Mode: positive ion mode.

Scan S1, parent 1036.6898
++ 10-30%: [72.081 [C4H10N+], 84.045 [C4H6NO+], 102.055 [C4H8NO2+], 199.180 [C11H23N2O+], 201.123 [C9H17N2O3+], 227.175 [C12H23N2O2+], 328.186, 352.248 [C20H34NO4+], 370.258]
++++ 70-100%: [86.097 [C5H12N+]]
ID: Ion C53H94N7O13+, likely [M+H]+ of C53H93N7O13; structure open. Likely class: Peptidomimetics. (p = 1.00). Eluted at 382 s.
Ranked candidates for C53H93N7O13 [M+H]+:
  0.30 Surfactin C, CC(C)CCCCCCCCCC1CC(O)=NC(CCC(=O)O)C(O)=NC(CC(C)C)C(O)=NC(CC(C)C)C(O)=NC(C(C)C)C(O)=NC(CC(=O)O)C(O)=NC(CC(C)C)C(O)=NC(CC(C)C)C(=O)O1
  0.15 CCCCCCCCCCCCC1CC(=O)NC(CCC(=O)O)C(=O)NC(CC(C)C)C(=O)NC(CC(C)C)C(=O)NC(C(C)C)C(=O)NC(CC(=O)O)C(=O)NC(CC(C)C)C(=O)NC(CC(C)C)C(=O)O1
  0.07 CC(C)CCCCCCCCCCC1OC(=O)C(CC(C)C)NC(=O)C(CC(C)C)NC(=O)C(CC(=O)O)NC(=O)C(C(C)C)NC(=O)C(CC(C)C)NC(=O)C(CC(C)C)NC(=O)C(CCC(=O)O)NC1=O
  0.06 CCC(C)CCCCCCCCC1CC(O)=NC(CCC(=O)O)C(O)=NC(CC(C)C)C(O)=NC(CC(C)C)C(O)=NC(C(C)C)C(O)=NC(CC(=O)O)C(O)=NC(CC(C)C)C(O)=NC(CC(C)C)C(=O)O1
  0.05 CCC(C)CCCCCCCCC1CC(=O)NC(CCC(=O)O)C(=O)NC(CC(C)C)C(=O)NC(CC(C)C)C(=O)NC(C(C)C)C(=O)NC(CC(=O)O)C(=O)NC(CC(C)C)C(=O)NC(C(C)CC)C(=O)O1
  0.37 something else

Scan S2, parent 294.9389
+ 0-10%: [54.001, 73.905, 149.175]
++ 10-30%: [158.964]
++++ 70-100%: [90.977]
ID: Likely inorganic or metal-containing ion. (p = 0.65). Eluted at 390 s.

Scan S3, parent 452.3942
+ 0-10%: [71.086, 107.071, 151.096, 177.113, 195.123]
++ 10-30%: [239.148 [C10H23O6+]]
+++ 30-70%: [133.086]
++++ 70-100%: [89.060]
ID: Likely CCCCCCCCCCCCCCOCCOCCOCCOCCOCCO or a close isomer (C24H50O6, [M+NH4]+). Likely class: Organooxygen compounds. (p = 0.74). Eluted at 372 s.
Ranked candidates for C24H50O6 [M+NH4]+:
  0.74 CCCCCCCCCCCCCCOCCOCCOCCOCCOCCO
  0.26 something else

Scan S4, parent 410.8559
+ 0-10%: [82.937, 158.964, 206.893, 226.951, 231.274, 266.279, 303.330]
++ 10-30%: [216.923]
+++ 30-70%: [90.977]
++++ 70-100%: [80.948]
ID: Likely inorganic or metal-containing ion. (p = 0.80). Eluted at 404 s.

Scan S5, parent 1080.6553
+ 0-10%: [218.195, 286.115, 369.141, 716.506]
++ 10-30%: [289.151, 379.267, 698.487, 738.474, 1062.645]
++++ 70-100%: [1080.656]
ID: Neutral losses: H2O to 1062.645. Eluted at 376 s.

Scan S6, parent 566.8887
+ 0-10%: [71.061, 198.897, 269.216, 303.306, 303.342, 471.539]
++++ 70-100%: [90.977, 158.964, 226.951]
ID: Likely inorganic or metal-containing ion. (p = 0.80). Eluted at 397 s.

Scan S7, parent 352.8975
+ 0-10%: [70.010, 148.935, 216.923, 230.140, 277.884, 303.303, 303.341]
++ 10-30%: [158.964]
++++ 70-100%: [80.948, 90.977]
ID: Likely inorganic or metal-containing ion. (p = 0.80). Eluted at 391 s.

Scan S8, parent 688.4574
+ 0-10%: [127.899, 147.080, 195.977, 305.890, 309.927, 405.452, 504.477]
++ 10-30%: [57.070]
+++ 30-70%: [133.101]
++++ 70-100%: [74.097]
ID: Fragments with one fitting formula: 147.080 C10H11O+, 133.101 C10H13+. Eluted at 408 s.

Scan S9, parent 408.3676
+ 0-10%: [57.071, 107.071 [C4H11O3+], 151.097 [C6H15O4+], 177.112, 303.319, 303.354]
++ 10-30%: [74.097]
+++ 30-70%: [133.086, 195.123 [C8H19O5+]]
++++ 70-100%: [89.060]
ID: [M+NH4]+ of C22H46O5; a weak lead is 2-[2-[2-(2-tetradecoxyethoxy)ethoxy]ethoxy]ethanol, CCCCCCCCCCCCCCOCCOCCOCCOCCO or something close to it. Likely class: Organooxygen compounds. (p = 0.64). Eluted at 372 s.
Ranked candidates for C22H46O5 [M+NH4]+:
  0.64 2-[2-[2-(2-tetradecoxyethoxy)ethoxy]ethoxy]ethanol, CCCCCCCCCCCCCCOCCOCCOCCOCCO
  0.36 something else

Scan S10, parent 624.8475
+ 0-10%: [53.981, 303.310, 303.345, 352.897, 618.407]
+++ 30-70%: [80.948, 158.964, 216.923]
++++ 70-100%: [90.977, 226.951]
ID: Likely inorganic or metal-containing ion. (p = 0.80). Eluted at 405 s.

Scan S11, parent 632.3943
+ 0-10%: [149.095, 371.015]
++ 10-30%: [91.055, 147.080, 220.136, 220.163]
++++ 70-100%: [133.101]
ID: Fragments with one fitting formula: 133.101 C10H13+, 91.055 C7H7+. Eluted at 407 s.

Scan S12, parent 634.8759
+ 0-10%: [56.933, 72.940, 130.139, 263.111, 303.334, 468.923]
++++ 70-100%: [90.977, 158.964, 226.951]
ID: Likely inorganic or metal-containing ion. (p = 0.80). Eluted at 402 s.

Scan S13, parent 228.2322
+ 0-10%: [71.086 [C5H11+], 210.221 [C14H28N+ loss of H2O]]
++ 10-30%: [55.055 [C4H7+], 57.071 [C4H9+], 70.066 [C4H8N+], 83.086 [C6H11+], 97.102 [C7H13+]]
+++ 30-70%: [69.070 [C5H9+], 84.081 [C5H10N+]]
++++ 70-100%: [228.232 [precursor]]
ID: Ion C14H30NO+, likely [M+H]+ of C14H29NO; structure open. (p = 0.86). Eluted at 371 s.

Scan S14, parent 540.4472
+ 0-10%: [86.097, 87.044, 107.071, 327.201 [C14H31O8+]]
++ 10-30%: [177.112]
+++ 30-70%: [133.086]
++++ 70-100%: [89.060]
ID: [M+NH4]+ of C28H58O8; a weak lead is CCCCCCCCCCCCCCOCCOCCOCCOCCOCCOCCOCCO or something close to it. Likely class: Organooxygen compounds. (p = 0.60). Eluted at 371 s.
Ranked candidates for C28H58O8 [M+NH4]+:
  0.60 CCCCCCCCCCCCCCOCCOCCOCCOCCOCCOCCOCCO
  0.40 something else

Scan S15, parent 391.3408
+ 0-10%: [57.070 [C4H9+], 96.942, 159.031, 191.788, 332.663]
++ 10-30%: [133.086, 195.123 [C8H19O5+]]
+++ 30-70%: [217.768]
++++ 70-100%: [89.060]
ID: [M+H]+ of C22H46O5; a weak lead is 2-[2-[2-(2-tetradecoxyethoxy)ethoxy]ethoxy]ethanol, CCCCCCCCCCCCCCOCCOCCOCCOCCO or something close to it. Likely class: Organooxygen compounds. (p = 0.68). Eluted at 374 s.
Ranked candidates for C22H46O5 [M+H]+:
  0.68 2-[2-[2-(2-tetradecoxyethoxy)ethoxy]ethoxy]ethanol, CCCCCCCCCCCCCCOCCOCCOCCOCCO
  0.32 something else

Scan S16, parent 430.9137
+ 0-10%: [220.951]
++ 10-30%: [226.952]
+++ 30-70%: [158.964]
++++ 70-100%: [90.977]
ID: Likely salt cluster ion: C6H6O12Na7+. (p = 0.84). Eluted at 384 s.

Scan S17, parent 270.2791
+ 0-10%: [69.070 [C5H9+], 74.061 [C3H8NO+], 85.102 [C6H13+], 88.076 [C4H10NO+], 102.092 [C5H12NO+], 116.107 [C6H14NO+], 130.123 [C7H16NO+]]
++ 10-30%: [57.071 [C4H9+], 71.086 [C5H11+]]
++++ 70-100%: [270.280 [precursor]]
ID: [M+H]+ of C17H35NO; a weak lead is Heptadecanamide, CCCCCCCCCCCCCCCCC(N)=O or something close to it. Likely class: Fatty Acyls. (p = 0.58). Eluted at 375 s.
Ranked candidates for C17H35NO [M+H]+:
  0.58 Heptadecanamide, CCCCCCCCCCCCCCCCC(N)=O
  0.42 something else

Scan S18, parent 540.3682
+ 0-10%: [69.034, 69.070, 133.086, 149.096, 218.134, 319.190]
++ 10-30%: [57.071 [C4H9+], 89.060, 133.101 [C10H13+]]
++++ 70-100%: [74.097 [C4H12N+]]
ID: Ion formula probably C33H50NO5+. The call may need more than this one scan. (p = 0.66). Eluted at 375 s.
Ranked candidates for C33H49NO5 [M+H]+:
  0.14 Phe-DCA, CC(CCC(=O)NC(Cc1ccccc1)C(=O)O)C1CCC2C3CCC4CC(O)CCC4(C)C3CC(O)C12C
  0.86 something else

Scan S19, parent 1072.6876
+ 0-10%: [685.487, 721.446, 828.508, 959.603 [C48H84N6NaO12+]]
++ 10-30%: [334.246, 405.283, 495.278, 608.362, 756.524]
++++ 70-100%: [1072.687 [precursor]]
ID: [M+Na]+ of C54H95N7O13; a weak lead is CC(C)CCCCCCCCCCC1CC(O)=NC(CCC(=O)O)C(O)=NC(CC(C)C)C(O)=NC(CC(C)C)C(O)=NC(CC(C)C)C(O)=NC(CC(=O)O)C(O)=NC(CC(C)C)C(O)=NC(C(C)C)C(=O)O1 or something close to it. Likely class: Peptidomimetics. (p = 0.51). Eluted at 382 s.

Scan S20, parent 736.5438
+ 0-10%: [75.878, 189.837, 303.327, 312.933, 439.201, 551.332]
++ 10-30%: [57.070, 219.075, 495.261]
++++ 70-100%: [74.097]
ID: Fragments with one fitting formula: 74.097 C4H12N+, 57.070 C4H9+. Eluted at 401 s.

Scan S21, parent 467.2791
+ 0-10%: [69.034, 81.034, 85.065, 147.081 [C10H11O+], 149.096, 213.126, 303.329]
++ 10-30%: [91.055 [C7H7+], 105.070 [C8H9+]]
++++ 70-100%: [133.101 [C10H13+]]
ID: Ion formula probably C29H39O5+. (p = 0.54). Eluted at 376 s.
Ranked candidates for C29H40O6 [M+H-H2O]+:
  0.23 CCCc1ccc(C2OC(C(O)CO)C3OC(c4ccc(CCC)cc4)OC(CCC)C3O2)cc1
  0.77 something else

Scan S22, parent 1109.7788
++ 10-30%: [84.045 [C4H6NO+], 102.055 [C4H8NO2+], 199.180 [C11H23N2O+], 201.123 [C9H17N2O3+], 227.175 [C12H23N2O2+], 352.248 [C20H34NO4+], 370.258 [C20H36NO5+], 441.270, 685.449]
++++ 70-100%: [86.097 [C5H12N+]]
ID: Ion C57H105N8O13+, likely [M+NH4]+ of C57H101N7O13; structure open. Likely class: Peptidomimetics. (p = 0.89). Eluted at 378 s.

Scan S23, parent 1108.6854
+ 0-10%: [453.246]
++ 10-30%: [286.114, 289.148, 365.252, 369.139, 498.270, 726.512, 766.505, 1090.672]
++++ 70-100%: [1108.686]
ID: No confident match or formula. Eluted at 394 s.

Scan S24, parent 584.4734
+ 0-10%: [87.044, 107.070, 371.226]
++ 10-30%: [177.112 [C8H17O4+]]
+++ 30-70%: [133.086 [C6H13O3+]]
++++ 70-100%: [89.060 [C4H9O2+]]
ID: [M+NH4]+ of C30H62O9; a weak lead is CCCCCCCCCCCCCCOCCOCCOCCOCCOCCOCCOCCOCCO or something close to it. Likely class: Organooxygen compounds. (p = 0.59). Eluted at 370 s.
Ranked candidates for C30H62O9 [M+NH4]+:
  0.59 CCCCCCCCCCCCCCOCCOCCOCCOCCOCCOCCOCCOCCO
  0.41 something else

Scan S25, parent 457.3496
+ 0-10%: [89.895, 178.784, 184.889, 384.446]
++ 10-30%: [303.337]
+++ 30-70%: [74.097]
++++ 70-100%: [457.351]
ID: Ion formula probably C24H50NaO6+. This ion alone may not settle the call. Eluted at 383 s.

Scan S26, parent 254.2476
++ 10-30%: [55.055 [C4H7+], 67.055 [C5H7+], 69.071 [C5H9+], 81.070 [C6H9+], 83.086 [C6H11+], 95.086 [C7H11+], 96.081 [C6H10N+], 97.101 [C7H13+]]
+++ 30-70%: [218.258]
++++ 70-100%: [254.248 [precursor]]
ID: Ion C16H32NO+, likely [M+H]+ of C16H31NO; structure open. (p = 0.72). Eluted at 377 s.

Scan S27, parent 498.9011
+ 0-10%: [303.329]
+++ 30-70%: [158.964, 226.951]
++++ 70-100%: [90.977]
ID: Likely salt cluster ion: C7H3O10F6Na6+. (p = 0.96). Eluted at 397 s.

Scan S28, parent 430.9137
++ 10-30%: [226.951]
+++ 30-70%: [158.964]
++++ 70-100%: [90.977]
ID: Likely salt cluster ion: C6H6O12Na7+. (p = 0.84). Eluted at 405 s.

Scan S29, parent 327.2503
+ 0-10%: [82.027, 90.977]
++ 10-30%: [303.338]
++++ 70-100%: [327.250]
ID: The ion is C17H36NaO4+. This ion alone may not settle the call. Eluted at 382 s.

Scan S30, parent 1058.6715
+ 0-10%: [594.347, 671.471, 707.430, 742.509, 814.494, 945.587 [C47H82N6NaO12+]]
++ 10-30%: [320.230, 391.267, 481.263]
++++ 70-100%: [1058.671 [precursor]]
ID: Ion C53H93N7NaO13+, likely [M+Na]+ of C53H93N7O13; structure open. Likely class: Peptidomimetics. (p = 0.99). Eluted at 382 s.
Ranked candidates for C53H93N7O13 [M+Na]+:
  0.30 Surfactin C, CC(C)CCCCCCCCCC1CC(O)=NC(CCC(=O)O)C(O)=NC(CC(C)C)C(O)=NC(CC(C)C)C(O)=NC(C(C)C)C(O)=NC(CC(=O)O)C(O)=NC(CC(C)C)C(O)=NC(CC(C)C)C(=O)O1
  0.10 CC(C)CCCCCCCCCCC1OC(=O)C(CC(C)C)NC(=O)C(CC(C)C)NC(=O)C(CC(=O)O)NC(=O)C(C(C)C)NC(=O)C(CC(C)C)NC(=O)C(CC(C)C)NC(=O)C(CCC(=O)O)NC1=O
  0.10 CCCCCCCCCCCCC1CC(=O)NC(CCC(=O)O)C(=O)NC(CC(C)C)C(=O)NC(CC(C)C)C(=O)NC(C(C)C)C(=O)NC(CC(=O)O)C(=O)NC(CC(C)C)C(=O)NC(CC(C)C)C(=O)O1
  0.06 CCC(C)CCCCCCCCC1CC(O)=NC(CCC(=O)O)C(O)=NC(CC(C)C)C(O)=NC(CC(C)C)C(O)=NC(C(C)C)C(O)=NC(CC(=O)O)C(O)=NC(CC(C)C)C(O)=NC(CC(C)C)C(=O)O1
  0.06 CCC(C)CCCCCCCCC1CC(=O)NC(CCC(=O)O)C(=O)NC(CC(C)C)C(=O)NC(CC(C)C)C(=O)NC(C(C)C)C(=O)NC(CC(=O)O)C(=O)NC(CC(C)C)C(=O)NC(C(C)CC)C(=O)O1
  0.38 something else

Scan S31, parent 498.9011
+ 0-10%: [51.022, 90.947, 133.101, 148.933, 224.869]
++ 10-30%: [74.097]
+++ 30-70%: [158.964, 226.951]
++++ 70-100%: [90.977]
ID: Likely salt cluster ion: C7H3O10F6Na6+. (p = 0.96). Eluted at 376 s.

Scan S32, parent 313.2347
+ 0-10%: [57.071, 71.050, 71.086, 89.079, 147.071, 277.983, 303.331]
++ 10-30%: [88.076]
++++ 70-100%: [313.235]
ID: The ion is C16H34NaO4+. This ion alone may not settle the call. Eluted at 396 s.

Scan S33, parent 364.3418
+ 0-10%: [57.071 [C4H9+], 90.977, 107.070 [C4H11O3+], 112.051, 271.969, 336.254]
++ 10-30%: [74.097, 133.085]
+++ 30-70%: [151.096 [C6H15O4+]]
++++ 70-100%: [89.060]
ID: Ion C20H46NO4+, likely [M+NH4]+ of C20H42O4; structure open. Likely class: Organooxygen compounds. (p = 0.78). Eluted at 373 s.
Ranked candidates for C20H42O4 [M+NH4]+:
  0.51 2-[2-(2-tetradecoxyethoxy)ethoxy]ethanol, CCCCCCCCCCCCCCOCCOCCOCCO
  0.05 2-[2-(2-tetradecan-2-yloxyethoxy)ethoxy]ethanol, CCCCCCCCCCCCC(C)OCCOCCOCCO
  0.44 something else

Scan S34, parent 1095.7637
++ 10-30%: [84.045 [C4H6NO+], 199.180 [C11H23N2O+], 201.123 [C9H17N2O3+], 227.175 [C12H23N2O2+], 328.187 [C15H26N3O5+], 338.233 [C19H32NO4+], 356.244, 441.270, 685.449]
++++ 70-100%: [86.097 [C5H12N+]]
ID: Ion formula probably C56H103N8O13+. (p = 0.69). Eluted at 372 s.

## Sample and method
Species: Bacillus subtilis
Mass spectrometer: Q Exactive HF
Preparation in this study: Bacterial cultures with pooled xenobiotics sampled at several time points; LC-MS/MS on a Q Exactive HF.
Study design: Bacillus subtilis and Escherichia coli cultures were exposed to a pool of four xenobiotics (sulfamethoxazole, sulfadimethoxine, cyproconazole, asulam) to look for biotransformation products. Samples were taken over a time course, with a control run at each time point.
Method: Q Exactive HF
Treatment: control (no xenobiotics)
Time: time point 7
Title: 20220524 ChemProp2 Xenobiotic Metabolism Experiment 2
